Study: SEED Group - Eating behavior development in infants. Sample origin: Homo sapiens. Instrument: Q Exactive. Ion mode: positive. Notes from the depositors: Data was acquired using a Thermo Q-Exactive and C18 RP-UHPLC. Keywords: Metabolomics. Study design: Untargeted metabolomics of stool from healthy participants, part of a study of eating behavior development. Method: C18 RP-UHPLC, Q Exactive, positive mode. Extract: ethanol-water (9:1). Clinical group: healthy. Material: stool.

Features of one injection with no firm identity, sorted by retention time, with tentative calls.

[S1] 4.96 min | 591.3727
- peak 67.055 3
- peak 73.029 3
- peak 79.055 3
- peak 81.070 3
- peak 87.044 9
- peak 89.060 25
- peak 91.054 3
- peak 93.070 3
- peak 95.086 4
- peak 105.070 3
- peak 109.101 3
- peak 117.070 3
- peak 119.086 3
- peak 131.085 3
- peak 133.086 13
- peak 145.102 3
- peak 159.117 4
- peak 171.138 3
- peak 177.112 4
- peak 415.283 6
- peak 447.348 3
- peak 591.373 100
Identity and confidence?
C28H56NaO11+; most likely C28H56O11 as [M+Na]+. No structure assigned. This ion alone may not settle the call. (p = 0.78).
Peak assignments: m/z 67.055 C5H7+ | m/z 73.029 C3H5O2+ | m/z 79.055 C6H7+ | m/z 81.070 C6H9+ | m/z 87.044 C4H7O2+ | m/z 89.060 C4H9O2+ | m/z 91.054 C7H7+ | m/z 93.070 C7H9+ | m/z 95.086 C7H11+ | m/z 105.070 C8H9+ | m/z 109.101 C8H13+ | m/z 117.070 C9H9+ | m/z 119.086 C9H11+ | m/z 131.085 C10H11+ | m/z 145.102 C11H13+ | m/z 159.117 C12H15+ | m/z 171.138 C10H19O2+ | m/z 177.112 C8H17O4+ | m/z 591.373 C28H56NaO11+ (precursor)

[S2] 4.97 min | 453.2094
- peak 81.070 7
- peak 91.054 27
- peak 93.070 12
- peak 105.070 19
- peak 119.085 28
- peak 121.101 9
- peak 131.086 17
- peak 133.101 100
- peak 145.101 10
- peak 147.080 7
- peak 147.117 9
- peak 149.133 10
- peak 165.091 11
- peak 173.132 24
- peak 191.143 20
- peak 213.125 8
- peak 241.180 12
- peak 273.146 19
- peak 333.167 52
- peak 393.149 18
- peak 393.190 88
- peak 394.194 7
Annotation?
Mass differences fit C6H12O6 to 273.146. Small ions: 173.132 C13H17+, 149.133 C11H17+, 147.117 C11H15+, 145.101 C11H13+, 131.086 C10H11+, 121.101 C9H13+, 119.085 C9H11+, 105.070 C8H9+, 93.070 C7H9+, 91.054 C7H7+, 81.070 C6H9+. Tentative formulas, best first: C21H34NaO9+ (95% of fragment height). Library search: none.

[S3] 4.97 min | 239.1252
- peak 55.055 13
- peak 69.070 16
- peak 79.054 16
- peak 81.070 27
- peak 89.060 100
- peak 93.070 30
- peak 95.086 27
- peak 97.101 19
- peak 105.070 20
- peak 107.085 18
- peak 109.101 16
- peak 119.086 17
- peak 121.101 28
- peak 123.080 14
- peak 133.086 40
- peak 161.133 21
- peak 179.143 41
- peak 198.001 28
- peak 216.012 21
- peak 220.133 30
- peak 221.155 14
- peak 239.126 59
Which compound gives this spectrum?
C11H20NaO4+; most likely C11H20O4 as [M+Na]+. No structure assigned. (p = 0.74).
Peak assignments: m/z 55.055 C4H7+ | m/z 69.070 C5H9+ | m/z 79.054 C6H7+ | m/z 81.070 C6H9+ | m/z 89.060 C4H9O2+ | m/z 93.070 C7H9+ | m/z 95.086 C7H11+ | m/z 97.101 C7H13+ | m/z 105.070 C8H9+ | m/z 107.085 C8H11+ | m/z 109.101 C8H13+ | m/z 119.086 C9H11+ | m/z 121.101 C9H13+ | m/z 123.080 C8H11O+ | m/z 239.126 C11H20NaO4+ (precursor)

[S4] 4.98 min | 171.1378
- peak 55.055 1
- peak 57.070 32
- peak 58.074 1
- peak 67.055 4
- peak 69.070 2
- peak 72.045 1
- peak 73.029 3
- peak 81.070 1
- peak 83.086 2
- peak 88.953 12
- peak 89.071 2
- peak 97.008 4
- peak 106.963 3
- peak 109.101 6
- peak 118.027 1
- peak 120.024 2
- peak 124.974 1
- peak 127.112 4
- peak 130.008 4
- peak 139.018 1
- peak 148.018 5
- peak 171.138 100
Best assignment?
[M+H-H2O]+ of C10H20O3; a weak lead is 2-hydroxyethyl octanoate, CCCCCCCC(=O)OCCO or something close to it. (p = 0.51).
Peak assignments: m/z 57.070 C4H9+ | m/z 67.055 C5H7+ | m/z 69.070 C5H9+ | m/z 73.029 C3H5O2+ (loss of C7H14) | m/z 83.086 C6H11+ (loss of C4H8O2) | m/z 109.101 C8H13+ (loss of C2H6O2) | m/z 127.112 C8H15O+ (loss of C2H4O) | m/z 171.138 C10H19O2+ (precursor)
Chance of each structure for C10H20O3 [M+H-H2O]+: 2-hydroxyethyl octanoate, CCCCCCCC(=O)OCCO, p=0.37 | not listed, p=0.63

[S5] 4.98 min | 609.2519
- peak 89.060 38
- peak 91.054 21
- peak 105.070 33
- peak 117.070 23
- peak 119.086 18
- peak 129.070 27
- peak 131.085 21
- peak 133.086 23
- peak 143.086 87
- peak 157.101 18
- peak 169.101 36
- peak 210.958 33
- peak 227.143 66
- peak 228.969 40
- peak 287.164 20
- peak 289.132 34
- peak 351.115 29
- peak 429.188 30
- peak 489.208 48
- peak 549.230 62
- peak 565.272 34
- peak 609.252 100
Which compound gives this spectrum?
C28H42NaO13+; most likely C28H42O13 as [M+Na]+. No structure assigned. (p = 0.81).
Peak assignments: m/z 89.060 C4H9O2+ | m/z 91.054 C7H7+ | m/z 105.070 C8H9+ | m/z 117.070 C9H9+ | m/z 119.086 C9H11+ | m/z 129.070 C10H9+ | m/z 131.085 C10H11+ | m/z 143.086 C11H11+ | m/z 157.101 C12H13+ | m/z 169.101 C13H13+ | m/z 227.143 C16H19O+ | m/z 287.164 C18H23O3+ | m/z 351.115 C10H23O13+ | m/z 429.188 C22H30NaO7+ | m/z 489.208 C24H34NaO9+ | m/z 549.230 C26H38NaO11+ (loss of C2H4O2) | m/z 609.252 C28H42NaO13+ (precursor)

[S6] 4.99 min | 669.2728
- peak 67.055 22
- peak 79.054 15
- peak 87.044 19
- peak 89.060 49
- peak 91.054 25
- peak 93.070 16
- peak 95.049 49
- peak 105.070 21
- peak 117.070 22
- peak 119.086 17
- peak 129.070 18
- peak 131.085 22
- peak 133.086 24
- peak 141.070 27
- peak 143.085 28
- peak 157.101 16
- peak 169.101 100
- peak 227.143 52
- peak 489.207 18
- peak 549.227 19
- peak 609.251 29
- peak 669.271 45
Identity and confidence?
C30H46NaO15+; most likely C30H46O15 as [M+Na]+. No structure assigned. This ion alone may not settle the call. (p = 0.73).
Peak assignments: m/z 67.055 C5H7+ | m/z 79.054 C6H7+ | m/z 87.044 C4H7O2+ | m/z 89.060 C4H9O2+ | m/z 91.054 C7H7+ | m/z 93.070 C7H9+ | m/z 95.049 C6H7O+ | m/z 105.070 C8H9+ | m/z 117.070 C9H9+ | m/z 119.086 C9H11+ | m/z 129.070 C10H9+ | m/z 131.085 C10H11+ | m/z 141.070 C11H9+ | m/z 143.085 C11H11+ | m/z 157.101 C12H13+ | m/z 169.101 C13H13+ | m/z 227.143 C16H19O+ | m/z 489.207 C24H34NaO9+ | m/z 609.251 C28H42NaO13+ (loss of C2H4O2) | m/z 669.271 C30H46NaO15+ (precursor)

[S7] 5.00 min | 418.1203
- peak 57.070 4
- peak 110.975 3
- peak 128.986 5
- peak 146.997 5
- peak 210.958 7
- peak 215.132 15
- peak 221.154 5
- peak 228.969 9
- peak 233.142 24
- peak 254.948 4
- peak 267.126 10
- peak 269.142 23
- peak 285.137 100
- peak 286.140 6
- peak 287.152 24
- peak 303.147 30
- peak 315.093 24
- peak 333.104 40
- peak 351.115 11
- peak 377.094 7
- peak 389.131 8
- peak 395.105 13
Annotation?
Reads as metal adduct ion. (p = 0.57)

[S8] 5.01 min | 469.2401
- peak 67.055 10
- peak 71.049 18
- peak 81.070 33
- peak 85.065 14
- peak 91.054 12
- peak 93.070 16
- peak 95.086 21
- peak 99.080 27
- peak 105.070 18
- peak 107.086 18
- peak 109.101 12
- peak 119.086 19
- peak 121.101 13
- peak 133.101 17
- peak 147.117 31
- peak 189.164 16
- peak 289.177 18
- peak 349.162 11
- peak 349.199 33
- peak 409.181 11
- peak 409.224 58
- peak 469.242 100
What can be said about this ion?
Mass differences fit C6H12O6 to 289.177. Small ions: 147.117 C11H15+, 121.101 C9H13+, 119.086 C9H11+, 109.101 C8H13+, 107.086 C8H11+, 105.070 C8H9+, 99.080 C6H11O+, 95.086 C7H11+, 93.070 C7H9+, 91.054 C7H7+, 85.065 C5H9O+, 81.070 C6H9+, 71.049 C4H7O+, 67.055 C5H7+. No formula scored well. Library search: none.

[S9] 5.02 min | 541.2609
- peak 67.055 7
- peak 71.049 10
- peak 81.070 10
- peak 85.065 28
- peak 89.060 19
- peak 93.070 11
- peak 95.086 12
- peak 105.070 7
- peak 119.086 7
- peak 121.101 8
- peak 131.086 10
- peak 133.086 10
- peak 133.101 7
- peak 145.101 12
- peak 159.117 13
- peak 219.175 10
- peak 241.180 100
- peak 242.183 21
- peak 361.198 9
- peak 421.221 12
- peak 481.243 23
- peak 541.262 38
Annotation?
Ion formula probably C27H41O11+. A better scan would help confirm this. (p = 0.72).
Peak assignments: m/z 67.055 C5H7+ | m/z 71.049 C4H7O+ | m/z 81.070 C6H9+ | m/z 85.065 C5H9O+ | m/z 89.060 C4H9O2+ | m/z 93.070 C7H9+ | m/z 95.086 C7H11+ | m/z 105.070 C8H9+ | m/z 119.086 C9H11+ | m/z 121.101 C9H13+ | m/z 131.086 C10H11+ | m/z 145.101 C11H13+ | m/z 159.117 C12H15+ | m/z 219.175 C15H23O+ | m/z 241.180 C14H25O3+ | m/z 421.221 C23H33O7+ | m/z 481.243 C25H37O9+ (loss of C2H4O2) | m/z 541.262 C27H41O11+ (precursor)

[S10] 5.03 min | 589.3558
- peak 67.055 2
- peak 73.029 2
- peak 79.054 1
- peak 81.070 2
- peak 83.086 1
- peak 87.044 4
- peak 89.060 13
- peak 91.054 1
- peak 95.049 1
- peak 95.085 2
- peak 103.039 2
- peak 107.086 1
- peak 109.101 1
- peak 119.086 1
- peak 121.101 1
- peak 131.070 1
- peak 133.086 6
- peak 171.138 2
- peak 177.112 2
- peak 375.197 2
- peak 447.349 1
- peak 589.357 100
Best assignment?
Small ions: 171.138 C10H19O2+, 131.070 C6H11O3+, 121.101 C9H13+, 119.086 C9H11+, 109.101 C8H13+, 107.086 C8H11+, 103.039 C4H7O3+, 95.085 C7H11+, 95.049 C6H7O+, 91.054 C7H7+, 89.060 C4H9O2+, 87.044 C4H7O2+, 83.086 C6H11+, 81.070 C6H9+, 79.054 C6H7+, 73.029 C3H5O2+, 67.055 C5H7+. Tentative formulas, best first: C30H53O11+ (95% of fragment height). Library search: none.

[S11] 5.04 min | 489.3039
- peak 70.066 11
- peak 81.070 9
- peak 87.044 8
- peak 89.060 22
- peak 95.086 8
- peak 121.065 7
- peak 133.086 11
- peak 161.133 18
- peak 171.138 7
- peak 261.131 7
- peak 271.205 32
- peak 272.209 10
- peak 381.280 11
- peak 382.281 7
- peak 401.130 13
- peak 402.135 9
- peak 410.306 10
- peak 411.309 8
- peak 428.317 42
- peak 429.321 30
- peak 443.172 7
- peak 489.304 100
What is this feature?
Small ions: 161.133 C12H17+, 121.065 C8H9O+, 95.086 C7H11+, 89.060 C4H9O2+, 87.044 C4H7O2+, 81.070 C6H9+, 70.066 C4H8N+. No formula scored well. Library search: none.

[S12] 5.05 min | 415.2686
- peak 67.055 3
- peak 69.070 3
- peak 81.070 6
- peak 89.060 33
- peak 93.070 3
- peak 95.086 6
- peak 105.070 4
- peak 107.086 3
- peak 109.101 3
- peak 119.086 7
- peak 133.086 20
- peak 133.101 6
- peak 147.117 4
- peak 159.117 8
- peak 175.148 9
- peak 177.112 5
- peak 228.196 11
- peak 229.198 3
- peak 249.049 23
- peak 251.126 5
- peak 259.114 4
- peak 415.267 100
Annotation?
Small ions: 159.117 C12H15+, 147.117 C11H15+, 119.086 C9H11+, 109.101 C8H13+, 107.086 C8H11+, 105.070 C8H9+, 95.086 C7H11+, 93.070 C7H9+, 89.060 C4H9O2+, 81.070 C6H9+, 69.070 C5H9+, 67.055 C5H7+. No formula scored well. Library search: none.

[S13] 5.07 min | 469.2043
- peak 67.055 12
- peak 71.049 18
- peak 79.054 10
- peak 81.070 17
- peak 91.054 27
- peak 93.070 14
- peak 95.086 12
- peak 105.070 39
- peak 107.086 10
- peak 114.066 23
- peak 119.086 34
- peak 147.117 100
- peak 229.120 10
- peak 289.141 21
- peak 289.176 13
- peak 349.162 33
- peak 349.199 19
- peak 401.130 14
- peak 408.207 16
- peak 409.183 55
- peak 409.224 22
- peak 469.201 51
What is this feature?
Mass differences fit C2H4O2 to 409.183, C6H12O6 to 289.141. Small ions: 147.117 C11H15+, 119.086 C9H11+, 114.066 C4H8N3O+, 107.086 C8H11+, 105.070 C8H9+, 95.086 C7H11+, 93.070 C7H9+, 91.054 C7H7+, 81.070 C6H9+, 79.054 C6H7+, 71.049 C4H7O+, 67.055 C5H7+. No formula scored well. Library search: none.

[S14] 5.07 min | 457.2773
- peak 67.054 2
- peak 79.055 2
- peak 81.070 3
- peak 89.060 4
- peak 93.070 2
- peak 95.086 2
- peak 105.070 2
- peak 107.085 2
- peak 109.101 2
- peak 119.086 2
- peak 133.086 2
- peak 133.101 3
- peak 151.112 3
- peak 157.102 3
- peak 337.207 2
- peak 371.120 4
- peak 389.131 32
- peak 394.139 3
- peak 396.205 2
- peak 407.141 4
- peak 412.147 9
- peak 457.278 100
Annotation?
Ion formula probably C22H42NaO8+. This ion alone may not settle the call.

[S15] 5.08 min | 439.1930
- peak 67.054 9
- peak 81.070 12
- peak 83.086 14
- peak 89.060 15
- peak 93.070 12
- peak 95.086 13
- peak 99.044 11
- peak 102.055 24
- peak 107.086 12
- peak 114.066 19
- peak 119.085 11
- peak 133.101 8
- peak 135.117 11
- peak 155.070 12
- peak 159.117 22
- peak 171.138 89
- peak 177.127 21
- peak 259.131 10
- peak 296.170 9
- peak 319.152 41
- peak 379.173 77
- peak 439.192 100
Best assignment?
C20H32NaO9+; most likely C20H32O9 as [M+Na]+. No structure assigned. Class: Carboxylic acids and derivatives. A better scan would help confirm this. (p = 0.91).
Peak assignments: m/z 67.054 C5H7+ | m/z 81.070 C6H9+ | m/z 83.086 C6H11+ | m/z 89.060 C4H9O2+ | m/z 93.070 C7H9+ | m/z 95.086 C7H11+ | m/z 99.044 C5H7O2+ | m/z 107.086 C8H11+ | m/z 119.085 C9H11+ | m/z 135.117 C10H15+ | m/z 155.070 C8H11O3+ | m/z 159.117 C12H15+ | m/z 171.138 C10H19O2+ | m/z 177.127 C12H17O+ | m/z 259.131 C14H20NaO3+ | m/z 319.152 C16H24NaO5+ | m/z 379.173 C18H28NaO7+ (loss of C2H4O2) | m/z 439.192 C20H32NaO9+ (precursor)

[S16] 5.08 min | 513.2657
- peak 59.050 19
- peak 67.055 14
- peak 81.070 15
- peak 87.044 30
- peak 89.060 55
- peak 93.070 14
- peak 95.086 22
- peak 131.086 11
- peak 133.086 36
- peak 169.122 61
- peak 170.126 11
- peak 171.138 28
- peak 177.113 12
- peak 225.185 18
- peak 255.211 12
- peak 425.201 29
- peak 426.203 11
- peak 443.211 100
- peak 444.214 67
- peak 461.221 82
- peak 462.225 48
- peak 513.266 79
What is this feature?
Ion formula probably C25H38N4NaO6+. This spectrum alone may not be enough to confirm it. (p = 0.60).
Peak assignments: m/z 59.050 C3H7O+ | m/z 67.055 C5H7+ | m/z 81.070 C6H9+ | m/z 87.044 C4H7O2+ | m/z 93.070 C7H9+ | m/z 95.086 C7H11+ | m/z 131.086 C10H11+ | m/z 169.122 C10H17O2+ | m/z 171.138 C10H19O2+ | m/z 225.185 C14H25O2+ | m/z 255.211 C19H27+ | m/z 444.214 C23H30N3O6+ (loss of C2H8NNa) | m/z 513.266 C25H38N4NaO6+ (precursor)

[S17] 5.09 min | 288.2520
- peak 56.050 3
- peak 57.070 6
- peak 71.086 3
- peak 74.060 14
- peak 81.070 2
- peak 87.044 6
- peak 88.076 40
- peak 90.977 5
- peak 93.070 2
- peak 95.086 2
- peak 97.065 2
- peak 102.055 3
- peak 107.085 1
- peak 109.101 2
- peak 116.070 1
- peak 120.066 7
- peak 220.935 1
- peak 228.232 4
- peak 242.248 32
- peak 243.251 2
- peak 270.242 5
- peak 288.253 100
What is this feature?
C16H34NO3+; most likely C16H33NO3 as [M+H]+. No structure assigned. Class: Carboxylic acids and derivatives. (p = 0.95).
Peak assignments: m/z 56.050 C3H6N+ | m/z 57.070 C4H9+ | m/z 71.086 C5H11+ | m/z 74.060 C3H8NO+ | m/z 81.070 C6H9+ | m/z 87.044 C4H7O2+ | m/z 88.076 C4H10NO+ | m/z 93.070 C7H9+ | m/z 95.086 C7H11+ | m/z 97.065 C6H9O+ | m/z 102.055 C4H8NO2+ | m/z 120.066 C4H10NO3+ | m/z 228.232 C14H30NO+ (loss of C2H4O2) | m/z 242.248 C15H32NO+ (loss of CH2O2) | m/z 270.242 C16H32NO2+ (loss of H2O) | m/z 288.253 C16H34NO3+ (precursor)
Chance of each structure for C16H33NO3 [M+H]+: 2-[dodecyl(2-hydroxyethyl)amino]acetic acid, CCCCCCCCCCCCN(CCO)CC(=O)O, p=0.25 | not listed, p=0.75

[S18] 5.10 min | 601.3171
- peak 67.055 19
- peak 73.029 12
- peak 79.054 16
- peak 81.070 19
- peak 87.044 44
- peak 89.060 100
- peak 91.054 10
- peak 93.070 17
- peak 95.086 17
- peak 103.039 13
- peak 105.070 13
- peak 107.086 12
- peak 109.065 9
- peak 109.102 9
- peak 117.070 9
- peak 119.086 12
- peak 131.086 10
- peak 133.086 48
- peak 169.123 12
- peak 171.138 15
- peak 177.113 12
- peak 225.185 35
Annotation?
Ion formula probably C28H50NaO12+. This ion alone may not settle the call. (p = 0.55).
Peak assignments: m/z 67.055 C5H7+ | m/z 73.029 C3H5O2+ | m/z 79.054 C6H7+ | m/z 81.070 C6H9+ | m/z 87.044 C4H7O2+ | m/z 89.060 C4H9O2+ | m/z 91.054 C7H7+ | m/z 93.070 C7H9+ | m/z 95.086 C7H11+ | m/z 103.039 C4H7O3+ | m/z 105.070 C8H9+ | m/z 107.086 C8H11+ | m/z 109.065 C7H9O+ | m/z 109.102 C8H13+ | m/z 117.070 C9H9+ | m/z 119.086 C9H11+ | m/z 131.086 C10H11+ | m/z 169.123 C10H17O2+ | m/z 171.138 C10H19O2+ | m/z 177.113 C8H17O4+ | m/z 225.185 C14H25O2+

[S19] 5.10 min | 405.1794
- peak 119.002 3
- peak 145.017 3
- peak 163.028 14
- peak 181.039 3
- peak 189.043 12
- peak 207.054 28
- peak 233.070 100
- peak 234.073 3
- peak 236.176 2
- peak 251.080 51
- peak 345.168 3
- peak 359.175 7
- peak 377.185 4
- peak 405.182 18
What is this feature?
Tentative formulas, best first: C16H29N4O6S+ (89% of fragment height). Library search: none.

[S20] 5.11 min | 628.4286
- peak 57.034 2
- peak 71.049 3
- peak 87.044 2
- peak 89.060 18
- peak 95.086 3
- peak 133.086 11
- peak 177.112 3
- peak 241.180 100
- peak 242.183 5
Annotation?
C30H62NO12+; most likely C30H58O12 as [M+NH4]+. No structure assigned. (p = 0.85).
Peak assignments: m/z 89.060 C4H9O2+ | m/z 241.180 C14H25O3+

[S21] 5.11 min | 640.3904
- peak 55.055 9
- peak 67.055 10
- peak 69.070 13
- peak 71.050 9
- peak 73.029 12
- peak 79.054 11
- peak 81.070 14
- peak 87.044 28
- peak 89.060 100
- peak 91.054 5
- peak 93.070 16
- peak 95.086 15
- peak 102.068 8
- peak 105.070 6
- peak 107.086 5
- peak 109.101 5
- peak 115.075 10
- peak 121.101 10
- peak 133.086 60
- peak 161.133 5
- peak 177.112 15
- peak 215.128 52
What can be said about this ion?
Tentative formulas, best first: C30H58NO13+ (100% of fragment height). Top candidate: [M+NH4]+ of C30H54O13. If C30H58NO13+: main product ions: 215.128 C11H19O4+, 177.112 C8H17O4+, 161.133 C12H17+, 121.101 C9H13+, 115.075 C6H11O2+, 109.101 C8H13+, 107.086 C8H11+, 105.070 C8H9+, 95.086 C7H11+, 93.070 C7H9+, 91.054 C7H7+, 89.060 C4H9O2+, 87.044 C4H7O2+, 81.070 C6H9+, 79.054 C6H7+, 73.029 C3H5O2+, 71.050 C4H7O+, 69.070 C5H9+, 67.055 C5H7+, 55.055 C4H7+. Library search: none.

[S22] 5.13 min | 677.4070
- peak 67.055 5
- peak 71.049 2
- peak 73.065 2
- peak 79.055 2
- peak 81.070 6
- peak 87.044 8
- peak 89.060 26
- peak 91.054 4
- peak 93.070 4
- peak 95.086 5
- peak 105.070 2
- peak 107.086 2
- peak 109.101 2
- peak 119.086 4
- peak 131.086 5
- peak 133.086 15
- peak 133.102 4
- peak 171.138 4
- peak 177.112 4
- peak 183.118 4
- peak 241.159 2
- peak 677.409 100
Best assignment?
C32H62NaO13+; most likely C32H62O13 as [M+Na]+. No structure assigned. This ion alone may not settle the call. (p = 0.74).
Peak assignments: m/z 67.055 C5H7+ | m/z 71.049 C4H7O+ | m/z 73.065 C4H9O+ | m/z 79.055 C6H7+ | m/z 81.070 C6H9+ | m/z 87.044 C4H7O2+ | m/z 89.060 C4H9O2+ | m/z 91.054 C7H7+ | m/z 93.070 C7H9+ | m/z 95.086 C7H11+ | m/z 105.070 C8H9+ | m/z 107.086 C8H11+ | m/z 109.101 C8H13+ | m/z 119.086 C9H11+ | m/z 131.086 C10H11+ | m/z 171.138 C10H19O2+ | m/z 177.112 C8H17O4+ | m/z 183.118 C14H15+ | m/z 241.159 C17H21O+ | m/z 677.409 C32H62NaO13+ (precursor)
